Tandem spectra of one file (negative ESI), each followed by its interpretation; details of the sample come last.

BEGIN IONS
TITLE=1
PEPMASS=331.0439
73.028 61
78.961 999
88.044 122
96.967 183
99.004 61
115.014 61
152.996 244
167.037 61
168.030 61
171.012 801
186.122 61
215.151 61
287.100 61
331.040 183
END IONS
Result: Ion formula probably C9H16O11P-. This scan alone may not settle the call. Much of the strong signal is not assigned to this ion. Elutes at 6.0 min.

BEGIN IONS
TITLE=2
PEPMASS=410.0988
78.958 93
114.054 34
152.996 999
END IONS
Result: Unknown. Elutes at 6.3 min.

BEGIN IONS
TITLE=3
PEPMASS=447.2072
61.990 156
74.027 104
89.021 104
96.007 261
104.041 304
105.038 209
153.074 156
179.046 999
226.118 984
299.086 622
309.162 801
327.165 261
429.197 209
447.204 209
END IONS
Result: Precursor loses H2O to 429.197. Formula candidates: C22H31N4O4S-, score 0.16. Elutes at 6.2 min.

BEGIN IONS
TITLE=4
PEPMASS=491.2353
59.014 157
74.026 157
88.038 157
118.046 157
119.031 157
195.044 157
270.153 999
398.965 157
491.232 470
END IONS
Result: By mass alone: 74.026 C2H4NO2-, 59.014 C2H3O2-. Elutes at 6.0 min.

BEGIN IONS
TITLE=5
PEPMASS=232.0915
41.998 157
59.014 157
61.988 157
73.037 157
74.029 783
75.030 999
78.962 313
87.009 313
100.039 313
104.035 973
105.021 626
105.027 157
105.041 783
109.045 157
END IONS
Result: By mass alone: 104.035 C3H6NO3-, 59.014 C2H3O2-. Elutes at 6.2 min.

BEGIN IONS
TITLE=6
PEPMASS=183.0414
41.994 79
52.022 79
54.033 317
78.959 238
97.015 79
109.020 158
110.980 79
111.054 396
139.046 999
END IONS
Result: Ion formula probably C7H7N2O4-. This scan alone may not settle the call. Much of the strong signal is not assigned to this ion. Elutes at 6.2 min.

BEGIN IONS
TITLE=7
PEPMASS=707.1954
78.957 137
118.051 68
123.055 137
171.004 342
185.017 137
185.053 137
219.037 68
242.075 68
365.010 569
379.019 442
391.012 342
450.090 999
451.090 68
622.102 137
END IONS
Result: By mass alone: 118.051 C4H8NO3-. Elutes at 6.2 min.

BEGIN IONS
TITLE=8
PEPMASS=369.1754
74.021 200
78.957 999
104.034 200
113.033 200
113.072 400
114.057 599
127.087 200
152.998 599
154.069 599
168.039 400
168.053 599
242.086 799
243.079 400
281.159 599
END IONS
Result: By mass alone: 113.072 C5H9N2O-, 104.034 C3H6NO3-. The spectrum may be mixed. Elutes at 6.2 min.

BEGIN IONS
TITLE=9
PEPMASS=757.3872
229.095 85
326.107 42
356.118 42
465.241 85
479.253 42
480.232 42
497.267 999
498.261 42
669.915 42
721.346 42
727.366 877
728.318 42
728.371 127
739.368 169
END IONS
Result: No confident match or formula. Elutes at 6.0 min.

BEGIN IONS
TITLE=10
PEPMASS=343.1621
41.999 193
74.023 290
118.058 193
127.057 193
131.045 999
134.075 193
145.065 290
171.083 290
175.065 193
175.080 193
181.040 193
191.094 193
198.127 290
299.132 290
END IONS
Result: By mass alone: 74.023 C2H4NO2-. Elutes at 6.1 min.

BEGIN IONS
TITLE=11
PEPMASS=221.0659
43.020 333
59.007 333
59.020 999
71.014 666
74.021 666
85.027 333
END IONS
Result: Ion formula probably C8H13O7-. This scan alone may not settle the call. Much of the strong signal is not assigned to this ion. Elutes at 6.2 min.

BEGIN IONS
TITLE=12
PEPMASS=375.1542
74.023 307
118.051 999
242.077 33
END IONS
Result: By mass alone: 118.051 C4H8NO3-, 74.023 C2H4NO2-. Elutes at 6.2 min.

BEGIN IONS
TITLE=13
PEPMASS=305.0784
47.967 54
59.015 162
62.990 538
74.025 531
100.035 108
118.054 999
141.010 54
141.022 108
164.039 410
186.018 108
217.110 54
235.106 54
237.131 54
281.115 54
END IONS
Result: By mass alone: 74.025 C2H4NO2-, 59.015 C2H3O2-. Elutes at 6.0 min.

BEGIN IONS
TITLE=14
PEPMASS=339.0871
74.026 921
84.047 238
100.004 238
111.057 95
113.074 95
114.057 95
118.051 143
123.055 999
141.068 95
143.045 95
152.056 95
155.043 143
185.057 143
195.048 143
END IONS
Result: By mass alone: 143.045 C5H7N2O3-, 118.051 C4H8NO3-, 111.057 C5H7N2O-, 100.004 C3H2NO3-, 84.047 C4H6NO-, 74.026 C2H4NO2-. Formula candidates: C11H19N2O8S-, score 0.22. Elutes at 6.2 min.

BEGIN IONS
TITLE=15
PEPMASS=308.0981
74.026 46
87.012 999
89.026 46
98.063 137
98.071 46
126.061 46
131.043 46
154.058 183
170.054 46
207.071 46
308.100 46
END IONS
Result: [M-H]- of C11H19NO9; a weak lead is N-acetylneuraminate, CC(=O)NC1C(O)CC(O)(C(=O)O)OC1C(O)C(O)CO or something close to it. Class: Organooxygen compounds. Elutes at 6.2 min.
Structure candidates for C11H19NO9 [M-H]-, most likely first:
N-acetylneuraminate, CC(=O)NC1C(O)CC(O)(C(=O)O)OC1C(O)C(O)CO: 0.46
Aceneuramic acid, CC(=O)NC(C(O)CC(=O)C(=O)O)C(O)C(O)C(O)CO: 0.23
CC(=O)NC(C(O)C(O)CO)C1OC(O)(C(=O)O)CC1O: 0.05
CN(C=O)C1C(O)CC(O)(C(=O)O)OC1C(O)C(O)CO: 0.03
not listed: 0.23
Peaks:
74.026 = C2H4NO2-
308.100 = precursor

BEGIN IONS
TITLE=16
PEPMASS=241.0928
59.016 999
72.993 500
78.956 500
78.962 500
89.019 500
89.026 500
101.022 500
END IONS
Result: Ion formula probably C8H17O8-. This scan alone may not settle the call. Much of the strong signal is not assigned to this ion. Elutes at 6.0 min.

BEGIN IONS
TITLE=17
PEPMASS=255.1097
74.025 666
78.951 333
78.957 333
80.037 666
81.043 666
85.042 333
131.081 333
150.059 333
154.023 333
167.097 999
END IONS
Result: Ion formula probably C10H15N4O4-. This scan alone may not settle the call. The spectrum may be mixed. Elutes at 6.2 min.

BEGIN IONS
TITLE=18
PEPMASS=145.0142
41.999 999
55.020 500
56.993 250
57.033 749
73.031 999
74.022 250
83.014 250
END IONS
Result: C5H5O5-; most likely C5H6O5 as [M-H]-. No structure assigned. Much of the strong signal is not assigned to this ion. Elutes at 6.3 min.

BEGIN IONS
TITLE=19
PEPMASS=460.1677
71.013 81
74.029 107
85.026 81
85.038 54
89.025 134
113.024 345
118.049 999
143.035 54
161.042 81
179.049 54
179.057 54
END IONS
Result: By mass alone: 113.024 C5H5O3-, 71.013 C3H3O2-. Elutes at 6.1 min.

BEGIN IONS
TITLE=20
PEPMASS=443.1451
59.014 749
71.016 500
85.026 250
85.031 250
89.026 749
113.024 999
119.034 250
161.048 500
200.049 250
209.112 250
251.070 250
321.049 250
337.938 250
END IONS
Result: By mass alone: 113.024 C5H5O3-, 59.014 C2H3O2-. Elutes at 6.1 min.

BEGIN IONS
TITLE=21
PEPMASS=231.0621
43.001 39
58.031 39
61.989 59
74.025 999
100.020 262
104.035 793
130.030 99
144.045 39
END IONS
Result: Formula candidates: C8H11N2O6-, score 0.84. If right, neutral C8H12N2O6, [M-H]-. If C8H11N2O6-: fragments: 104.035 C3H6NO3-, 74.025 C2H4NO2-. Elutes at 6.1 min.

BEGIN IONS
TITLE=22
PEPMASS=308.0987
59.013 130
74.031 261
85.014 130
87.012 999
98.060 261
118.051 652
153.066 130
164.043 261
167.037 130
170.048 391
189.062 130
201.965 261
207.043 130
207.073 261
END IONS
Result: [M-H]- of C11H19NO9; a weak lead is N-acetylneuraminate, CC(=O)NC1C(O)CC(O)(C(=O)O)OC1C(O)C(O)CO or something close to it. Class: Organooxygen compounds. Elutes at 6.0 min.
Structure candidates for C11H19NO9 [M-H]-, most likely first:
N-acetylneuraminate, CC(=O)NC1C(O)CC(O)(C(=O)O)OC1C(O)C(O)CO: 0.39
Aceneuramic acid, CC(=O)NC(C(O)CC(=O)C(=O)O)C(O)C(O)C(O)CO: 0.11
CC(=O)NC(C(O)C(O)CO)C1OC(O)(C(=O)O)CC1O: 0.06
not listed: 0.44
Peaks:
59.013 = C2H3O2-
98.060 = C5H8NO-
118.051 = C4H8NO3-

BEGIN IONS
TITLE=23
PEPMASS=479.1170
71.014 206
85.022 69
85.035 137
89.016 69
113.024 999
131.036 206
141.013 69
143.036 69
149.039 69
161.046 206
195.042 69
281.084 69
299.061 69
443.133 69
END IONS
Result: Ion formula probably C16H28ClO14-. Another ion of the same compound would help confirm this. Elutes at 6.2 min.
Peaks:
71.014 = C3H3O2-
89.016 = C4H6Cl-
113.024 = C5H5O3-
161.046 = C6H9O5-
195.042 = C7H12ClO4-
299.061 = C9H15O11-

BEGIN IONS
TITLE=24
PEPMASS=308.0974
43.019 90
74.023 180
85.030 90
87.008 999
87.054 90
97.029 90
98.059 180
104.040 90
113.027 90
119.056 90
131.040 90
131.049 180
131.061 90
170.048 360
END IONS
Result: [M-H]- of C11H19NO9; a weak lead is N-acetylneuraminate, CC(=O)NC1C(O)CC(O)(C(=O)O)OC1C(O)C(O)CO or something close to it. Class: Organooxygen compounds. Elutes at 6.1 min.
Structure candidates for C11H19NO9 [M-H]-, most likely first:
N-acetylneuraminate, CC(=O)NC1C(O)CC(O)(C(=O)O)OC1C(O)C(O)CO: 0.39
Aceneuramic acid, CC(=O)NC(C(O)CC(=O)C(=O)O)C(O)C(O)C(O)CO: 0.11
CC(=O)NC(C(O)C(O)CO)C1OC(O)(C(=O)O)CC1O: 0.04
not listed: 0.46
Peaks:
43.019 = C2H3O-
74.023 = C2H4NO2-
85.030 = C4H5O2-
87.008 = C3H3O3-
97.029 = C5H5O2-
131.049 = C9H7O-

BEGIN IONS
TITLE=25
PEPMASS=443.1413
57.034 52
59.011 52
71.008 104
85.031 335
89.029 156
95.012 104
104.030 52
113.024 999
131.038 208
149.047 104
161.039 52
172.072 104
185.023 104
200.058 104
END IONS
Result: Ion formula probably C16H27O14-. Much of the strong signal is not assigned to this ion. Elutes at 6.2 min.

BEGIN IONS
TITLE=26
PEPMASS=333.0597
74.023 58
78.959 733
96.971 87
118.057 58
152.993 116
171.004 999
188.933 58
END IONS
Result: Precursor loses C6H10O5 to 171.004. By mass alone: 74.023 C2H4NO2-. Formula candidates: C10H14N4O7P-, score 0.24. Elutes at 6.0 min.

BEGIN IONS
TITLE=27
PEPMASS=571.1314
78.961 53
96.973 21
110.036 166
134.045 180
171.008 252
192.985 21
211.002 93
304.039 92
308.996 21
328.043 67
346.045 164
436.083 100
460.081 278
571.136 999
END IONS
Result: No annotation. Elutes at 6.2 min.

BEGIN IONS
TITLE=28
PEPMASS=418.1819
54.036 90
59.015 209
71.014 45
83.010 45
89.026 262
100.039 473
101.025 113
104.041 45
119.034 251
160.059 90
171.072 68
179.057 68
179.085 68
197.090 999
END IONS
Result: C17H28N3O9-; most likely C17H29N3O9 as [M-H]-. No structure assigned. Elutes at 6.1 min.
Structure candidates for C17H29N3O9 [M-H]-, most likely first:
CC(=O)NC1C(OC(C)C(N)C(=O)N2CCCC2C(=O)O)OC(CO)C(O)C1O (in silico): 0.11
CC(=O)NC1C(OC(C)C(NC(=O)C2CCCN2)C(=O)O)OC(CO)C(O)C1O (in silico): 0.07
not listed: 0.82
Peaks:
54.036 = C3H4N-
59.015 = C2H3O2-
71.014 = C3H3O2-
101.025 = C4H5O3-
119.034 = C4H7O4-
179.057 = C6H11O6-
179.085 = C14H11-

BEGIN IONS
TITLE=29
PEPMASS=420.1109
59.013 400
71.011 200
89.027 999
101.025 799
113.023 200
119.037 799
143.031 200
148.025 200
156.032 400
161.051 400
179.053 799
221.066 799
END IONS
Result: [M+Cl]- of C14H25NO11; probably Gal.beta.1-4GlcNAc, CC(=O)NC1C(O)OC(CO)C(OC2OC(CO)C(O)C(O)C2O)C1O or a near isomer. The selected precursor is its M+2 isotope peak. Elutes at 6.0 min.

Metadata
Sample origin: Homo sapiens
Instrument: ABI Sciex 6600 TripleTOF
Genotype: circLARP2 knockout
Strain: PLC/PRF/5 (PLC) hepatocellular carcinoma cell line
Material: Cultured cells
Run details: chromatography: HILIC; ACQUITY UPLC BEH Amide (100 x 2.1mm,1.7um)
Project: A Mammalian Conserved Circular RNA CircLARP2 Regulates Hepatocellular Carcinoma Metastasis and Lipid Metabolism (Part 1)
